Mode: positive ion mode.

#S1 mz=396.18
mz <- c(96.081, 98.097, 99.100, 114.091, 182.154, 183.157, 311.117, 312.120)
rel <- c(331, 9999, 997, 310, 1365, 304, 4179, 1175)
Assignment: Fragments with one fitting formula: 98.097 C6H12N+. No formula scored well. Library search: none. tR 192 s.

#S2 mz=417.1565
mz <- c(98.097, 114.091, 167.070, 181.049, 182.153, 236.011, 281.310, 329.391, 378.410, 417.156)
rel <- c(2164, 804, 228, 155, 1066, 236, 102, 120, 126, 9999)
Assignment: Fragments with one fitting formula: 114.091 C6H12NO+, 98.097 C6H12N+. No formula scored well. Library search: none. tR 192 s.

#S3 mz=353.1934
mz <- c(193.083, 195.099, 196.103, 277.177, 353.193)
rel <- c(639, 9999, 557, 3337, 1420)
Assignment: No formula scored well. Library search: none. tR 197 s.

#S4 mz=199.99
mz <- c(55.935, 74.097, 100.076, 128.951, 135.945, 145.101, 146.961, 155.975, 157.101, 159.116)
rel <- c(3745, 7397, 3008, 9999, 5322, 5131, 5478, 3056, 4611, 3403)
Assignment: Reads as iron adduct ion (FeC4H13O3Cl+). (p = 0.94). tR 199 s.

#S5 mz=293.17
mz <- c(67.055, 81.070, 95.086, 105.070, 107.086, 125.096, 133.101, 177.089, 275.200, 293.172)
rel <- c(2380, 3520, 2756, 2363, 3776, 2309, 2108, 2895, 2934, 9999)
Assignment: Fragments with one fitting formula: 107.086 C8H11+, 105.070 C8H9+, 95.086 C7H11+, 81.070 C6H9+, 67.055 C5H7+. No formula scored well. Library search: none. tR 201 s.

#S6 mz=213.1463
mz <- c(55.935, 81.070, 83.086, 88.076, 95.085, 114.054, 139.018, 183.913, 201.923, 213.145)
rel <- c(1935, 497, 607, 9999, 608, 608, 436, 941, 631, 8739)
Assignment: No formula scored well. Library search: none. tR 202 s.

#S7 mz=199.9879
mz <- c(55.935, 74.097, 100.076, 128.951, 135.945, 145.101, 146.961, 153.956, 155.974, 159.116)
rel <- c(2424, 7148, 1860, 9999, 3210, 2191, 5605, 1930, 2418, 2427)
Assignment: Reads as iron adduct ion (FeC5H8N2O3+). (p = 0.96). tR 203 s.

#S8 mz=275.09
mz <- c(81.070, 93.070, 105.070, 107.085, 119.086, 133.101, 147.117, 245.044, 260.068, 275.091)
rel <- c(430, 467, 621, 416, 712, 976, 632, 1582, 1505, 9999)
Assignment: Fragments with one fitting formula: 147.117 C11H15+, 133.101 C10H13+, 119.086 C9H11+, 105.070 C8H9+, 93.070 C7H9+. No formula scored well. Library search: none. tR 203 s.

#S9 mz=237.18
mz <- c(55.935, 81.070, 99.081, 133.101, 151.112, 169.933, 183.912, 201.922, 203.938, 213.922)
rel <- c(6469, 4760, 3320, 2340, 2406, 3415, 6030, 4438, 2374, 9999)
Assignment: No formula scored well. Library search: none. tR 203 s.

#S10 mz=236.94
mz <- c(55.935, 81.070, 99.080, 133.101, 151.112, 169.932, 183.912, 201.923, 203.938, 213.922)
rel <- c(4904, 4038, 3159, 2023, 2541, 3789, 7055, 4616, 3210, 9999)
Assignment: Likely inorganic or metal-containing ion. A better scan would help confirm this. (p = 0.78). tR 204 s.

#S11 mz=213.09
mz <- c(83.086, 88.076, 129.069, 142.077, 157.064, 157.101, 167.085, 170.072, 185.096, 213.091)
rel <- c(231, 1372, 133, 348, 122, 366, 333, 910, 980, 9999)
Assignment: Fragments with one fitting formula: 170.072 C10H8N3+, 157.101 C12H13+, 129.069 C10H9+, 88.076 C4H10NO+, 83.086 C6H11+. No formula scored well. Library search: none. tR 204 s.

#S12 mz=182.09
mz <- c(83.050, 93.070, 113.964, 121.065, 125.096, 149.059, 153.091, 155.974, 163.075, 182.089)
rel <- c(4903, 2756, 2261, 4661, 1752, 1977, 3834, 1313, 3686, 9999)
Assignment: Fragments with one fitting formula: 83.050 C5H7O+. No formula scored well. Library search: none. tR 205 s.

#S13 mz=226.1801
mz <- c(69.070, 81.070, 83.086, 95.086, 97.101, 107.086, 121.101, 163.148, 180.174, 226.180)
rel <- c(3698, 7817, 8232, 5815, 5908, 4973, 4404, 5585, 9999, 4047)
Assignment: Fragments with one fitting formula: 163.148 C12H19+, 97.101 C7H13+, 95.086 C7H11+, 83.086 C6H11+, 81.070 C6H9+. No formula scored well. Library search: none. tR 205 s.

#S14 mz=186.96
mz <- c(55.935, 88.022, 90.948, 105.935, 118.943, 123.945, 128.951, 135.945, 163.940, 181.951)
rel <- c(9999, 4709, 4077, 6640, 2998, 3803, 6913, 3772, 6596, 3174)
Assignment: Likely inorganic or metal-containing ion. (p = 0.80). tR 206 s.

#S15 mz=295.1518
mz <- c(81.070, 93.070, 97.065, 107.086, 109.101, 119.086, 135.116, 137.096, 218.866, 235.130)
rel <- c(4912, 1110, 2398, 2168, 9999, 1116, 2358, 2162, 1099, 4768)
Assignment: Fragments with one fitting formula: 137.096 C9H13O+, 109.101 C8H13+, 107.086 C8H11+, 97.065 C6H9O+, 81.070 C6H9+. No formula scored well. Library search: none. tR 206 s.

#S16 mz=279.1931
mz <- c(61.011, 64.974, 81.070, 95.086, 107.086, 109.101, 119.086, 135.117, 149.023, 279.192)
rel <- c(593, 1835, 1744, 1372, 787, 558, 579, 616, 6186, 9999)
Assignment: Fragments with one fitting formula: 109.101 C8H13+, 95.086 C7H11+, 81.070 C6H9+. No formula scored well. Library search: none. tR 207 s.

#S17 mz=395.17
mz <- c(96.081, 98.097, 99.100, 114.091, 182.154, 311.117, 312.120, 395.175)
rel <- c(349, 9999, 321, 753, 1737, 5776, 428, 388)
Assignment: Fragments with one fitting formula: 114.091 C6H12NO+, 98.097 C6H12N+. No formula scored well. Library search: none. tR 208 s.

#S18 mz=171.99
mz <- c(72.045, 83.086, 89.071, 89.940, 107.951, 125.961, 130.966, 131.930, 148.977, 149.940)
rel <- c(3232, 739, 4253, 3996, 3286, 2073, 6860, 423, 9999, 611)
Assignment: Likely inorganic or metal-containing ion. (p = 0.80). tR 209 s.

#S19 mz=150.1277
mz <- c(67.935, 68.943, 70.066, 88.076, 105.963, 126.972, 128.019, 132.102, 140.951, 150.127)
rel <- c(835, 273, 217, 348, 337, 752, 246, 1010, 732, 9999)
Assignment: Fragments with one fitting formula: 70.066 C4H8N+. Often a marker: 70.066 (proline immonium); isomers are possible. No formula scored well. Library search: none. tR 210 s.

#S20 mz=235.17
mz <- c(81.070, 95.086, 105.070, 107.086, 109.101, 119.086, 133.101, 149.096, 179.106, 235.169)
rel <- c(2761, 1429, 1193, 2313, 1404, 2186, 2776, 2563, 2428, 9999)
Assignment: Fragments with one fitting formula: 149.096 C10H13O+, 133.101 C10H13+, 119.086 C9H11+, 107.086 C8H11+, 81.070 C6H9+. No formula scored well. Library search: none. tR 212 s.

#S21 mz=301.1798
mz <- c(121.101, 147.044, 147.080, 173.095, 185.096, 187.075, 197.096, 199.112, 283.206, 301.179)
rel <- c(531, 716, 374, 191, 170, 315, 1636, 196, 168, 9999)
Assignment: Fragments with one fitting formula: 121.101 C9H13+. No formula scored well. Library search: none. tR 214 s.

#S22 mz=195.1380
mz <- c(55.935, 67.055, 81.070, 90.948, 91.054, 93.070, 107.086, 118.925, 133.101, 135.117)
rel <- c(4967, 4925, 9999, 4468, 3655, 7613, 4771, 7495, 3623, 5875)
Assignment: Fragments with one fitting formula: 135.117 C10H15+, 107.086 C8H11+, 93.070 C7H9+, 81.070 C6H9+, 67.055 C5H7+. No formula scored well. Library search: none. tR 215 s.

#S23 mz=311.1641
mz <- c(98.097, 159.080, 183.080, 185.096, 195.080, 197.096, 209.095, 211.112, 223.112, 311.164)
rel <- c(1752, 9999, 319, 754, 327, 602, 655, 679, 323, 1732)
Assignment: Fragments with one fitting formula: 159.080 C11H11O+, 98.097 C6H12N+. No formula scored well. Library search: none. tR 215 s.

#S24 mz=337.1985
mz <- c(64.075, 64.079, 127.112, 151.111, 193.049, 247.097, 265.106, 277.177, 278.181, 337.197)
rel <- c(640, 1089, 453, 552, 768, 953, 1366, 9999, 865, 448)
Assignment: No formula scored well. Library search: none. tR 216 s.

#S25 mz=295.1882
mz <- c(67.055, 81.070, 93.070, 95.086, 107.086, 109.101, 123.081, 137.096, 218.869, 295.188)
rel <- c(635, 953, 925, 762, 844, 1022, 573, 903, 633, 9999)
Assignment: Fragments with one fitting formula: 109.101 C8H13+, 95.086 C7H11+, 93.070 C7H9+, 81.070 C6H9+, 67.055 C5H7+. No formula scored well. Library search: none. tR 218 s.

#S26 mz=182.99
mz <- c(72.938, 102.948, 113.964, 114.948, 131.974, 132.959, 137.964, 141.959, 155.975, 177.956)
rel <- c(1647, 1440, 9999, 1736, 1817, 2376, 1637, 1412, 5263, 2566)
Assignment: Likely inorganic or metal-containing ion. (p = 0.80). tR 218 s.

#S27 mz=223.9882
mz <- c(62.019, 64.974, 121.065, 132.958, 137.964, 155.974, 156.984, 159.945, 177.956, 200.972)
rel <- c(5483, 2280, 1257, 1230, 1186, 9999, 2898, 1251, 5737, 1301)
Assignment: Likely inorganic or metal-containing ion. (p = 0.80). tR 219 s.

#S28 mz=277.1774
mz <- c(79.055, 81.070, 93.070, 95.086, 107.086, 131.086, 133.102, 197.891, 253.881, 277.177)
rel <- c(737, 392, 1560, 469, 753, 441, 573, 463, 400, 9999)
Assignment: Fragments with one fitting formula: 107.086 C8H11+, 95.086 C7H11+, 93.070 C7H9+, 81.070 C6H9+, 79.055 C6H7+. No formula scored well. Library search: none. tR 220 s.

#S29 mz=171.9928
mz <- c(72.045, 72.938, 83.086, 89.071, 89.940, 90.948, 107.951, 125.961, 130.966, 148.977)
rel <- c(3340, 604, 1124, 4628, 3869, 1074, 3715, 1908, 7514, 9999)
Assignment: Likely inorganic or metal-containing ion. (p = 0.80). tR 220 s.

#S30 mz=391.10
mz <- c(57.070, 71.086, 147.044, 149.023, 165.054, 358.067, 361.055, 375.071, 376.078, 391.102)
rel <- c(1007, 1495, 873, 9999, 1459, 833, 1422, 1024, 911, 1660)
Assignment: Fragments with one fitting formula: 149.023 C8H5O3+, 71.086 C5H11+, 57.070 C4H9+. Often a marker: 149.023 (phthalate); isomers are possible. No formula scored well. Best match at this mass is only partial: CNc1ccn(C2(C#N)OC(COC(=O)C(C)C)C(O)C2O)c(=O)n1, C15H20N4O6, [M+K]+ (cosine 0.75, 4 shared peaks). tR 221 s.

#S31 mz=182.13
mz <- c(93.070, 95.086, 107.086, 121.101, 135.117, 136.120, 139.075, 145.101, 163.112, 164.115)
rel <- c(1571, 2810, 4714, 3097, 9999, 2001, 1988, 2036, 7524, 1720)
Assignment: Fragments with one fitting formula: 135.117 C10H15+, 121.101 C9H13+, 107.086 C8H11+, 95.086 C7H11+, 93.070 C7H9+. No formula scored well. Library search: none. tR 222 s.

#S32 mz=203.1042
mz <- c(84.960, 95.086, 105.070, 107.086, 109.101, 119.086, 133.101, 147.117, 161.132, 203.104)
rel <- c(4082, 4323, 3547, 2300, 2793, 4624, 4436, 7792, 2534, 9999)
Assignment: Fragments with one fitting formula: 147.117 C11H15+, 133.101 C10H13+, 119.086 C9H11+, 105.070 C8H9+, 95.086 C7H11+. No formula scored well. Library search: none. tR 222 s.

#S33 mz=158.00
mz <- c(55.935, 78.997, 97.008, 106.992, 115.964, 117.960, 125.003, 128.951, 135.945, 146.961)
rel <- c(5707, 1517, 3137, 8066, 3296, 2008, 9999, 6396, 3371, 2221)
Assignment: Likely inorganic or metal-containing ion. (p = 0.80). tR 223 s.

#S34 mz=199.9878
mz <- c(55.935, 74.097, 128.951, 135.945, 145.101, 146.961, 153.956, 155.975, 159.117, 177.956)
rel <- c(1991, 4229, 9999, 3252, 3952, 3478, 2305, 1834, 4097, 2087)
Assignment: Reads as iron adduct ion (FeC5H8N2O3+). (p = 0.96). tR 224 s.

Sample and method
Species: Euphorbiaceae
Mass spectrometer: Q-Exactive Plus
Preparation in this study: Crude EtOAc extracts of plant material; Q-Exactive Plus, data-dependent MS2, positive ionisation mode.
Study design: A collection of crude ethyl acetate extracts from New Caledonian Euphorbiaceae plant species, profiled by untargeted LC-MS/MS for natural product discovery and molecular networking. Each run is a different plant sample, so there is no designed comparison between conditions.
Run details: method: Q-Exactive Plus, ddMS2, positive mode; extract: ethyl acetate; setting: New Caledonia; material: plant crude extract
Data set: New Caledonian Euphorbiaceae part1
Keywords: euphorbiaceae, new-caledonia
